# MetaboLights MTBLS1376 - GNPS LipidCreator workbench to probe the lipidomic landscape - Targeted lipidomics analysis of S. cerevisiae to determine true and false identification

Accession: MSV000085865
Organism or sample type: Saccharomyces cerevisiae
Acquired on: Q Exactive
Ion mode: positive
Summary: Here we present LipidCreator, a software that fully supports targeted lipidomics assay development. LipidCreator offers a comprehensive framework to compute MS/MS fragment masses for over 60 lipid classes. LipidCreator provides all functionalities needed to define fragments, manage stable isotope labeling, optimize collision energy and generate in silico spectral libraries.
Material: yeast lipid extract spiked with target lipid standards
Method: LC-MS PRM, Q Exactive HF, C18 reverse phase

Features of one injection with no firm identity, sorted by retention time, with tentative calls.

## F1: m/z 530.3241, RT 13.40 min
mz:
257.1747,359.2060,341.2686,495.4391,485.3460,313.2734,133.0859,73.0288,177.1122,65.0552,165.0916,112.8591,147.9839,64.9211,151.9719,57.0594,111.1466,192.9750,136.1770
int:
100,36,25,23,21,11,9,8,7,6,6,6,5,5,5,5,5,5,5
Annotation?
Formula candidates: C27H49NO7P+ (54% of fragment height). If right, neutral C27H48NO7P, [M+H]+. Assuming C27H49NO7P+: fragment formulas: 341.2686 C20H37O4+, 313.2734 C19H37O3+, 257.1747 C14H25O4+, 165.0916 C10H13O2+, 73.0288 C3H5O2+. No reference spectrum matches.

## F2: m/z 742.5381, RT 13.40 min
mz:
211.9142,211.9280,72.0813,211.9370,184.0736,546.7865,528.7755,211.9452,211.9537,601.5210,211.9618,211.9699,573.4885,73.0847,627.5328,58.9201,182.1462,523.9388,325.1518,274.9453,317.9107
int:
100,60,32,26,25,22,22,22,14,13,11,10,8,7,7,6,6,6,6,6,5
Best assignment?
Best ion formula, uncertain: C41H77NO8P+. Some main peaks are unassigned, so the spectrum may be mixed.

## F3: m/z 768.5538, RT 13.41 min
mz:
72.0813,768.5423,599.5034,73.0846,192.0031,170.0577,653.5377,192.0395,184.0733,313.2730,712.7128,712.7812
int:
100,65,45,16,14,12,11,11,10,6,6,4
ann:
C4H10N+,-,C39H67O4+ loss of C4H12NO4P,-,-,C4H13NO4P+,-,-,C5H15NO4P+,C19H37O3+,-,-
Best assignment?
Tentatively CCCCCC=CCC=CCC=CCC=CCCCC(=O)OC(COC(=O)CCCCCCCCCCCCCCC)COP(=O)(O)OCCN(C)C or a related isomer (C43H78NO8P, [M+H]+). (p = 0.53).
Structure candidates for C43H78NO8P [M+H]+, most likely first: CCCCCC=CCC=CCC=CCC=CCCCC(=O)OC(COC(=O)CCCCCCCCCCCCCCC)COP(=O)(O)OCCN(C)C: 21% | CCCCCC=CCC=CCC=CCC=CCCCC(=O)OCC(COP(=O)(O)OCCN(C)C)OC(=O)CCCCCCCCCCCCCCC: 19% | CCCCCC=CCC=CCCCCCCCC(=O)OCC(COP(=O)(O)OCCN(C)C)OC(=O)CCCCCCCC=CCC=CCCCCC: 11% | none of these: 49%

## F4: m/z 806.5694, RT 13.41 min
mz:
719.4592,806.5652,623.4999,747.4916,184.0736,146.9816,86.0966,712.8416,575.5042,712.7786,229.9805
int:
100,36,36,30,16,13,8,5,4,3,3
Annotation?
Best ion formula, uncertain: C46H81NO8P+. A better scan would help confirm this.

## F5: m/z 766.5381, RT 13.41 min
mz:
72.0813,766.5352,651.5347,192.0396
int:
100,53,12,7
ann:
-,precursor,C39H74NO4P+•,-
What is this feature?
Best ion formula, uncertain: C43H77NO8P+. Class: Glycerophospholipids. A better scan would help confirm this. (p = 0.88)

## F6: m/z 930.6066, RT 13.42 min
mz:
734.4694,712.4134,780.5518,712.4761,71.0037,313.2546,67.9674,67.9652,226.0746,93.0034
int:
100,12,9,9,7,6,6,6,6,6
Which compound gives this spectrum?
Best ion formula, uncertain: C49H89NO13P+.

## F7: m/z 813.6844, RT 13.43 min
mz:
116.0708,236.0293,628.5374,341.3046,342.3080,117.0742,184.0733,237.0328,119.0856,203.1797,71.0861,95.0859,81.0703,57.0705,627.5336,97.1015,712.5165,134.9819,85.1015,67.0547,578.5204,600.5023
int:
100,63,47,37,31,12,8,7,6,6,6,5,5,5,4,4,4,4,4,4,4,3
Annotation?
By mass alone: 119.0856 C9H11+, 116.0708 C5H10NO2+, 95.0859 C7H11+. No confident formula. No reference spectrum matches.

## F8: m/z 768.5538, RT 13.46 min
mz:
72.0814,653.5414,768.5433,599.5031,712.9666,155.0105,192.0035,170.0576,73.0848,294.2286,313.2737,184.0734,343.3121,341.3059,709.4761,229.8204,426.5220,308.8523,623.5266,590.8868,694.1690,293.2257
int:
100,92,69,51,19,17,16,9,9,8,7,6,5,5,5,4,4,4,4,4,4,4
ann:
C4H10N+,-,-,C39H67O4+ loss of C4H12NO4P,-,C3H8O5P+,-,C4H13NO4P+,-,C14H32NO5+,C19H37O3+,C5H15NO4P+,-,C21H41O3+,-,-,-,-,-,-,-,-
Which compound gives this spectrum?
Tentatively CCCCCC=CCC=CCC=CCCCCC(=O)OC(COC(=O)CCCCCCCC=CCCCCCCCC)COP(=O)(O)OCCN(C)C or a related isomer (C43H78NO8P, [M+H]+). Class: Glycerophospholipids. A better scan would help confirm this. (p = 0.52)

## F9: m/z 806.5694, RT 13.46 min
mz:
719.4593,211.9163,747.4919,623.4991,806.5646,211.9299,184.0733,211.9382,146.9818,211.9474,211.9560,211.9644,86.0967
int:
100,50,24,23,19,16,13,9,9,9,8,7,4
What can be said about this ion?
Best ion formula, uncertain: C46H81NO8P+.

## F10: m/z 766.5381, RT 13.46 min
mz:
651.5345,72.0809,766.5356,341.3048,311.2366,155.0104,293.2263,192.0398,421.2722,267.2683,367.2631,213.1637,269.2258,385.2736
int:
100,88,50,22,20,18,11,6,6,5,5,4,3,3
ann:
C39H74NO4P+•,-,precursor,C21H41O3+,C22H31O+,C3H8O5P+,C22H29+,-,C21H42O6P+,C18H35O+,C25H35O2+,-,-,-
Which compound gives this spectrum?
Best ion formula, uncertain: C43H77NO8P+. (p = 0.89)

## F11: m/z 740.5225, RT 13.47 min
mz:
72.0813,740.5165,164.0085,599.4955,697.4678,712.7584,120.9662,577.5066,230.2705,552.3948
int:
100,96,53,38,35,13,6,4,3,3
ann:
C4H10N+,precursor,C2H8NNaO4P+,-,-,-,-,-,-,-
What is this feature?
A weak lead: PE 34:1, C39H76NO8P, [M+Na]+. (p = 0.63)

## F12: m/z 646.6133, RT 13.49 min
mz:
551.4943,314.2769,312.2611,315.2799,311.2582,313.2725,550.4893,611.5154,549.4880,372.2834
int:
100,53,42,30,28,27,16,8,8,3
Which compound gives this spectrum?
Likely inorganic or metal-containing ion. A better scan would help confirm this. (p = 0.78)

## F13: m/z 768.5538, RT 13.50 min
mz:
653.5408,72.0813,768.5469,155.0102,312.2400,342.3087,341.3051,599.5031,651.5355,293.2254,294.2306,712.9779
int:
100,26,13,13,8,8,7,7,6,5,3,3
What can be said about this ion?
Composition C43H79NO8P+; not identified further. A better scan would help confirm this.

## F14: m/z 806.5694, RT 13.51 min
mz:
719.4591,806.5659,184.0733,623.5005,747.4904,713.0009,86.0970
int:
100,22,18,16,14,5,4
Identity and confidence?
Best ion formula, uncertain: C46H81NO8P+.

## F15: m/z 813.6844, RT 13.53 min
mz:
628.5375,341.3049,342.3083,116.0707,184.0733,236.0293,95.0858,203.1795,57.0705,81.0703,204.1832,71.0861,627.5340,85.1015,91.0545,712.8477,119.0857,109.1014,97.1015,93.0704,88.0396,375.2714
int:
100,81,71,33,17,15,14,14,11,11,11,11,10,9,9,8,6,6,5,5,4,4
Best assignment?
By mass alone: 119.0857 C9H11+, 116.0707 C5H10NO2+, 109.1014 C8H13+, 97.1015 C7H13+, 95.0858 C7H11+, 91.0545 C7H7+, 85.1015 C6H13+, 81.0703 C6H9+, 71.0861 C5H11+. No confident formula. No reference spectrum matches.

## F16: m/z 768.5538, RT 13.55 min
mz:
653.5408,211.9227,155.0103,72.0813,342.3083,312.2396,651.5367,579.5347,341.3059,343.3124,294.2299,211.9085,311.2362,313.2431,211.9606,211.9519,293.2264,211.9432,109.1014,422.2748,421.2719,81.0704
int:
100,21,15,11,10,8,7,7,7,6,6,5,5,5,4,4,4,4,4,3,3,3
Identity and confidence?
Composition C43H79NO8P+; not identified further. A better scan would help confirm this.

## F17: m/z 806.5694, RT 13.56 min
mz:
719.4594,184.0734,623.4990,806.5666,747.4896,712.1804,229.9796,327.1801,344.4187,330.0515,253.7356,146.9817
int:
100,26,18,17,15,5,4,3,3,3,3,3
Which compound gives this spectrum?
Best ion formula, uncertain: C46H81NO8P+.

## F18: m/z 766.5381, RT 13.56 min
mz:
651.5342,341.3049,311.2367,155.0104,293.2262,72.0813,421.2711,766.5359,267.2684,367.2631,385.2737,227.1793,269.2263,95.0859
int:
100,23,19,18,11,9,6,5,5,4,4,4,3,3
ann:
C39H74NO4P+•,C21H41O3+,C22H31O+,C3H8O5P+,C22H29+,-,C21H42O6P+,precursor,C18H35O+,C25H35O2+,-,-,-,-
Identity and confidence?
Best ion formula, uncertain: C43H77NO8P+. (p = 0.89)

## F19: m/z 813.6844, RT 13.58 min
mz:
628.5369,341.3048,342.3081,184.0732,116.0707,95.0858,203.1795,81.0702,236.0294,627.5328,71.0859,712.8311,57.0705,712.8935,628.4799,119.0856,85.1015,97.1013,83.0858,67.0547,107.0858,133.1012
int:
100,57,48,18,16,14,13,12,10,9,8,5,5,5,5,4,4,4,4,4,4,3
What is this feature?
By mass alone: 116.0707 C5H10NO2+, 95.0858 C7H11+, 81.0702 C6H9+, 71.0859 C5H11+. No confident formula. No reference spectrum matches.

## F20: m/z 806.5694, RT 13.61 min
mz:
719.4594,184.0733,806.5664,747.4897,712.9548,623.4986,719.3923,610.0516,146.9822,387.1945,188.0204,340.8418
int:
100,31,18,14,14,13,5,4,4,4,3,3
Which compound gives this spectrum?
Best ion formula, uncertain: C46H81NO8P+. A better scan would help confirm this.

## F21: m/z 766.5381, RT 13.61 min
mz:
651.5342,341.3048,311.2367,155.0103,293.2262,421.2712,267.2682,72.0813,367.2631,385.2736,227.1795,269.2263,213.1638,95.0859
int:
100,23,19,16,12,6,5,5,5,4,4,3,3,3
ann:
C39H74NO4P+•,C21H41O3+,C22H31O+,C3H8O5P+,C22H29+,C21H42O6P+,C18H35O+,-,C25H35O2+,-,-,-,-,-
Best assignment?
Best ion formula, uncertain: C43H77NO8P+. (p = 0.89)

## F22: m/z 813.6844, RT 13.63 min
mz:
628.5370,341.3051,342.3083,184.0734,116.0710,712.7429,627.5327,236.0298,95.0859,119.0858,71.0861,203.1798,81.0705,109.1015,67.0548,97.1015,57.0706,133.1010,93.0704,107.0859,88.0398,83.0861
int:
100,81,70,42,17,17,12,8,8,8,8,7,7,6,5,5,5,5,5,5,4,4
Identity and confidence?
Best ion formula, uncertain: C47H94N2O6P+.
